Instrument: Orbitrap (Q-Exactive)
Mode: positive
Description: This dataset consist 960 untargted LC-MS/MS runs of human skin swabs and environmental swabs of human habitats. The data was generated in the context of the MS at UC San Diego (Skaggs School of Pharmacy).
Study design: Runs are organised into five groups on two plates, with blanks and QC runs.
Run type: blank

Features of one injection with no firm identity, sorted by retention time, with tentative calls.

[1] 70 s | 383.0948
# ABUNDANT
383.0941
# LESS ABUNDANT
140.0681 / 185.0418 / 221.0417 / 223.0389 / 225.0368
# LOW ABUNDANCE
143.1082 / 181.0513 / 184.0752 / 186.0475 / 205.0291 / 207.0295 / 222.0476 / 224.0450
C15H20NaO10+; most likely C15H20O10 as [M+Na]+. No structure assigned. (p = 0.96).
Peaks: 185.0418 C6H10NaO5+; 207.0295 C10H7O5+; 221.0417 C9H10NaO5+; 225.0368 C8H10NaO6+; 383.0941 C15H20NaO10+ (precursor)
Structure candidates for C15H20O10 [M+Na]+, most likely first: Glucosyringic acid, COc1cc(C(=O)O)cc(OC)c1OC1OC(CO)C(O)C(O)C1O 6%; Benzoic acid + 1O, 2MeO, O-Hex, COc1cc(C(=O)OC2OC(CO)C(O)C(O)C2O)cc(OC)c1O 6%; something else 88%

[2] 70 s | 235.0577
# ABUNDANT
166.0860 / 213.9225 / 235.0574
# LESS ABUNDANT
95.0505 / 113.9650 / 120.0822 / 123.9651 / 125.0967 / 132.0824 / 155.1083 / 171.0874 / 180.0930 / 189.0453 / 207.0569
Small ions: 171.0874 C6H11N4O2+. No formula scored well. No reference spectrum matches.

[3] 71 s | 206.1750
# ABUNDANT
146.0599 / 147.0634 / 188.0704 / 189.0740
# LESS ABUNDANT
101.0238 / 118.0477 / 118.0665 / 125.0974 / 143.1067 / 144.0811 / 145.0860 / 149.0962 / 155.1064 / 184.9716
Ion formula probably C10H24NO3+. Some main peaks are unassigned, so the spectrum may be mixed.

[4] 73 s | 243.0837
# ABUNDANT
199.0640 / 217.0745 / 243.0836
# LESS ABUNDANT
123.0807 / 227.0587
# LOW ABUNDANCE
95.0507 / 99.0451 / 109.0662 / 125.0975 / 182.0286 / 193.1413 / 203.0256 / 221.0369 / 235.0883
Ion formula C9H16NaO6+; adduct and structure open. Another ion of the same compound would help confirm this.

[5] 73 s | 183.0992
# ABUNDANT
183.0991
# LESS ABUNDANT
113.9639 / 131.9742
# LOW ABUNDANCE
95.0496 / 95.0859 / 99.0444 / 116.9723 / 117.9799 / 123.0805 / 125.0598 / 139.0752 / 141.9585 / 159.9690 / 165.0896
Ion formula C6H11N6O+; adduct and structure open.

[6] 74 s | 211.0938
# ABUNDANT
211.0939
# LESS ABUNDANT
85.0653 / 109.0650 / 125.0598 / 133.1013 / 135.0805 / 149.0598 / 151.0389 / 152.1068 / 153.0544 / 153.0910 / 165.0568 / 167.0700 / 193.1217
Ion formula probably C9H16NaO4+. The call may need more than this one scan.

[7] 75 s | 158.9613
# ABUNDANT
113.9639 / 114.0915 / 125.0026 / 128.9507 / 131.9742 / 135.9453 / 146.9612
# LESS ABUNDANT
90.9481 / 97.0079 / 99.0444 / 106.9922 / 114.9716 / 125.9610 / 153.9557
Reads as inorganic or metal-containing ion. (p = 0.80)

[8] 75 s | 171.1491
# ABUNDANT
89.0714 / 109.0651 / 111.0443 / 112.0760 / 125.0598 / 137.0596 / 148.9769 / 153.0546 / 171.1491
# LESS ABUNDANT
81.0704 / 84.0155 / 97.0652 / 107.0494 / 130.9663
Ion formula probably C9H19N2O+. This scan alone may not settle the call. Some main peaks are unassigned, so the spectrum may be mixed.

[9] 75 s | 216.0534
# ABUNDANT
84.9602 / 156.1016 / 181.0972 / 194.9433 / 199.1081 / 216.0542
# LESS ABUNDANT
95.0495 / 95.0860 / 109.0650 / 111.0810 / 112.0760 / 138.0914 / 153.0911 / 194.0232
Small ions: 112.0760 C6H10NO+, 111.0810 C7H11O+, 109.0650 C7H9O+, 95.0495 C6H7O+. No formula scored well. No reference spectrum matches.

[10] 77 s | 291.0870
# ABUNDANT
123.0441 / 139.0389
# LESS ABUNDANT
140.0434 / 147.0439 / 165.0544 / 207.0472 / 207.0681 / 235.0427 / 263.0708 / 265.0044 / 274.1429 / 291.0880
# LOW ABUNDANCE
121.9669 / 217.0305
Likely epicatechin, Oc1cc(O)c2c(c1)OC(c1ccc(O)c(O)c1)C(O)C2 (C15H14O6, [M+H]+). (p = 0.81).
Peaks: 123.0441 C7H7O2+; 139.0389 C7H7O3+; 147.0439 C9H7O2+; 165.0544 C9H9O3+; 291.0880 C15H15O6+ (precursor)
Structure candidates for C15H14O6 [M+H]+, most likely first: epicatechin, Oc1cc(O)c2c(c1)OC(c1ccc(O)c(O)c1)C(O)C2 81%; something else 19%

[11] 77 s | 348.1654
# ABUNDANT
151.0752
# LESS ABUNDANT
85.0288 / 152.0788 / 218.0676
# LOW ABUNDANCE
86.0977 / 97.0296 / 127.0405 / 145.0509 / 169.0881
Small ions: 85.0288 C4H5O2+. No formula scored well. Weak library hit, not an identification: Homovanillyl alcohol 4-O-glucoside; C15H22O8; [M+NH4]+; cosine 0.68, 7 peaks.

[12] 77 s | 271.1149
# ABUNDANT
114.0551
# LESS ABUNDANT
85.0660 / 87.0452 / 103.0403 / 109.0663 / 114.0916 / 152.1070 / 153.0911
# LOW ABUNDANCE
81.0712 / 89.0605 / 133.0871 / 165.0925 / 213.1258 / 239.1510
Small ions: 152.1070 C9H14NO+, 114.0916 C6H12NO+, 114.0551 C5H8NO2+. No formula scored well. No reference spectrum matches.

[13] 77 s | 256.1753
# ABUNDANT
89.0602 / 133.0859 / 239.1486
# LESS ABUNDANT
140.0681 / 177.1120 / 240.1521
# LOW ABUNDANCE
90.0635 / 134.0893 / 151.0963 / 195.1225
Likely pentaethylene glycol, OCCOCCOCCOCCOCCO (C10H22O6, [M+NH4]+). Likely class: Organooxygen compounds. (p = 0.90).
Peaks: 89.0602 C4H9O2+ (*CCOCCO); 133.0859 C6H13O3+ (*CCOCCOCCO); 151.0963 C6H15O4+ (*OCCOCCOCCO); 177.1120 C8H17O4+ (*CCOCCOCCOCCO); 195.1225 C8H19O5+ (*OCCOCCOCCOCCO); 239.1486 C10H23O6+ loss of NH3
Structure candidates for C10H22O6 [M+NH4]+, most likely first: pentaethylene glycol, OCCOCCOCCOCCOCCO 90%; something else 10%

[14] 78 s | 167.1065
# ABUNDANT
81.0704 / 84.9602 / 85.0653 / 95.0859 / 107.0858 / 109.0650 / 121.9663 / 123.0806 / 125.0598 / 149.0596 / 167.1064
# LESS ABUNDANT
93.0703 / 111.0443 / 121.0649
Precursor loses C3H6 to 125.0598, C2H6O to 121.0649, C4H8 to 111.0443, C2H4O2 to 107.0858. Small ions: 125.0598 C7H9O2+, 121.0649 C8H9O+, 111.0443 C6H7O2+, 109.0650 C7H9O+, 107.0858 C8H11+, 95.0859 C7H11+, 93.0703 C7H9+, 85.0653 C5H9O+, 81.0704 C6H9+. No formula scored well. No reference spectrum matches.

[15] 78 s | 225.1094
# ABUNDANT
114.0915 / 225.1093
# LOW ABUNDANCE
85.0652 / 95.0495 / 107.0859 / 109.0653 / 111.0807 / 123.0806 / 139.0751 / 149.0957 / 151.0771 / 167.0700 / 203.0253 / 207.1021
Ion formula probably C10H18NaO4+. This scan alone may not settle the call.

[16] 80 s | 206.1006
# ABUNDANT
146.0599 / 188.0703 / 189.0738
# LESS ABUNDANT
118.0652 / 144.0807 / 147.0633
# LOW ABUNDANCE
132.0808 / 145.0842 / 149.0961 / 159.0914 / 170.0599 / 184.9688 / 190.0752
Likely Tryptophan, NC(Cc1c[nH]c2ccccc12)C(=O)O (C11H12N2O2, [M+H]+). What was isolated is the M+1 isotope of that ion. (p = 0.78)

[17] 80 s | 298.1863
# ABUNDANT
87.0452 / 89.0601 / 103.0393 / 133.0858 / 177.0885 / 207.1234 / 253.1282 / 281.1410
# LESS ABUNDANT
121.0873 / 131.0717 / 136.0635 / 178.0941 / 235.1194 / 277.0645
C12H28NO7+; most likely C12H24O7 as [M+NH4]+. No structure assigned. This scan alone may not settle the call. (p = 0.73).
Peaks: 89.0601 C4H9O2+; 103.0393 C4H7O3+; 133.0858 C6H13O3+; 207.1234 C9H19O5+ loss of C3H9NO2; 253.1282 C10H21O7+ loss of C2H7N

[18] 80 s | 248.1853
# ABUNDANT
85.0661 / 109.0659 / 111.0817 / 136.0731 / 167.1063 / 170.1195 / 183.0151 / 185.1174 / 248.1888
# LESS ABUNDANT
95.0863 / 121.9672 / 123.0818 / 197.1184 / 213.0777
Ion formula C12H26NO4+; adduct and structure open.

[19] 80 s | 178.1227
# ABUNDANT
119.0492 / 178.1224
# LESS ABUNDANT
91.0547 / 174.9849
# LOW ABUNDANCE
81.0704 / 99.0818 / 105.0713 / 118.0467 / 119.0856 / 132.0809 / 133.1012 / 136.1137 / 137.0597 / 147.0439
Ion formula C11H16NO+; adduct and structure open. This scan alone may not settle the call. (p = 0.92).
Peaks: 81.0704 C6H9+ loss of C5H7NO; 91.0547 C7H7+ loss of C4H9NO; 119.0492 C8H7O+ loss of C3H9N; 119.0856 C9H11+ loss of C2H5NO; 132.0809 C9H10N+ loss of C2H6O; 133.1012 C10H13+ loss of CH3NO; 178.1224 C11H16NO+ (precursor)

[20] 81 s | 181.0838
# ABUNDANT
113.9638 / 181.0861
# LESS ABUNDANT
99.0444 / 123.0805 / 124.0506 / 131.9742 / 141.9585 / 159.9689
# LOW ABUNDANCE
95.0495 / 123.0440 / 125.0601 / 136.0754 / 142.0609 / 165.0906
C10H13O3+; most likely C10H12O3 as [M+H]+. No structure assigned.

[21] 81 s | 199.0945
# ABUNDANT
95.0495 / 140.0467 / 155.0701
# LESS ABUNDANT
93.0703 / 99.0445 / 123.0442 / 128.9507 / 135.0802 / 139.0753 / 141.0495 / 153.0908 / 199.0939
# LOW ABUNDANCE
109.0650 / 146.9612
Small ions: 155.0701 C8H11O3+, 123.0442 C7H7O2+. No formula scored well. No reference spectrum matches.

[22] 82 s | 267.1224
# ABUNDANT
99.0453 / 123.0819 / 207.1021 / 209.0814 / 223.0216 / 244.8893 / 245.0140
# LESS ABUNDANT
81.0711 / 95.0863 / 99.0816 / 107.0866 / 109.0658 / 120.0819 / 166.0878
Precursor loses C2H4O2 to 207.1021. Small ions: 95.0863 C7H11+. No formula scored well. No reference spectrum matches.

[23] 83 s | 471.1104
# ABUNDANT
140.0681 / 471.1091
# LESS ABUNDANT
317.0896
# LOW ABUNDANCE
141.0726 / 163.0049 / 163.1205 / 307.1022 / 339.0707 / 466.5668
Ion formula probably C18H24NaO13+. Another ion of the same compound would help confirm this.

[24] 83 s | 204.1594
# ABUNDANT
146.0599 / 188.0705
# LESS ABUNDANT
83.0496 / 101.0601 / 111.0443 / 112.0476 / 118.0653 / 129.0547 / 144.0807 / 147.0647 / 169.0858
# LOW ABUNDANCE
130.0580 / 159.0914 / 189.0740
Ion formula probably C10H22NO3+. Some main peaks are unassigned, so the spectrum may be mixed.

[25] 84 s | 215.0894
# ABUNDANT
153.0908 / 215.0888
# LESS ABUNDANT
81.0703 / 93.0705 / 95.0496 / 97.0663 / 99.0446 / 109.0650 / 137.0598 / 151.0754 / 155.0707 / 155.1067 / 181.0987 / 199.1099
Ion formula probably C8H16NaO5+. The call may need more than this one scan.

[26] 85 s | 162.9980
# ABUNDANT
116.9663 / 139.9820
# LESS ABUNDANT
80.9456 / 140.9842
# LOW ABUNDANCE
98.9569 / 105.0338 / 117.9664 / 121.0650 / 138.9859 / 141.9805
Reads as inorganic or metal-containing ion. (p = 0.80)

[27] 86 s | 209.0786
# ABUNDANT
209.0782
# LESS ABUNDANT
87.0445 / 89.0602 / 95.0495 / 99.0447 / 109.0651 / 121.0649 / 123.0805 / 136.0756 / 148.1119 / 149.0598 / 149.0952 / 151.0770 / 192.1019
Small ions: 136.0756 C8H10NO+, 109.0651 C7H9O+, 99.0447 C5H7O2+, 95.0495 C6H7O+, 89.0602 C4H9O2+, 87.0445 C4H7O2+. No formula scored well. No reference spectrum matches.

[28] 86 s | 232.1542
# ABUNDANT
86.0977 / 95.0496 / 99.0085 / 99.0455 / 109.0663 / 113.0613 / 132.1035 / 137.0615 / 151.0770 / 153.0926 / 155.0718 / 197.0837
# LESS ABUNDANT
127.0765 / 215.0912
Ion formula C11H22NO4+; adduct and structure open.

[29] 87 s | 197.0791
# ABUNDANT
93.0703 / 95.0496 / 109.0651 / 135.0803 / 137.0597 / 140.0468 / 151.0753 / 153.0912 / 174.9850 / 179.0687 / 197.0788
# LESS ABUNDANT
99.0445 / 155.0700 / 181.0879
Ion formula probably C8H14NaO4+. This scan alone may not settle the call. (p = 0.74).
Peaks: 93.0703 C7H9+; 95.0496 C6H7O+; 99.0445 C5H7O2+ loss of C3H7NaO2; 109.0651 C7H9O+ loss of CH5NaO3; 137.0597 C8H9O2+ loss of H5NaO2; 155.0700 C8H11O3+ loss of H3NaO; 179.0687 C8H12NaO3+ loss of H2O; 197.0788 C8H14NaO4+ (precursor)
